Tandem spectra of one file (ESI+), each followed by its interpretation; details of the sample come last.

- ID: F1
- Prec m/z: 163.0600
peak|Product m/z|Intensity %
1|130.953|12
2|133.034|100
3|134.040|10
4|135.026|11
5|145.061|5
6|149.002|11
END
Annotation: Ion formula probably C6H11O5+. A better scan would help confirm this. Much of the strong signal is not assigned to this ion. Retention time: 640 s.

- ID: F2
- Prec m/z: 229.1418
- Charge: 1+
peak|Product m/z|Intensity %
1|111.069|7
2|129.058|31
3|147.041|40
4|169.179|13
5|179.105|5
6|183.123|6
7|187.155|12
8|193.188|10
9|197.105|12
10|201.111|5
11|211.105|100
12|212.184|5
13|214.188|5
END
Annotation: Ion formula probably C12H21O4+. A better scan would help confirm this. Much of the strong signal is not assigned to this ion. Retention time: 652 s.

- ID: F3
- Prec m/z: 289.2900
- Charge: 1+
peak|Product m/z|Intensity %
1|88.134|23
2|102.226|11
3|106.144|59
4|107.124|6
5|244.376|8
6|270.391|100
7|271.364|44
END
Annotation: Ion formula probably C17H38NO2+. The selected precursor is its M+1 isotope peak. Retention time: 666 s.

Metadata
Sample origin: Homo sapiens
Acquired on: LTQ Orbitrap Velos (Thermo Scientific)
Material: maternal plasma
Data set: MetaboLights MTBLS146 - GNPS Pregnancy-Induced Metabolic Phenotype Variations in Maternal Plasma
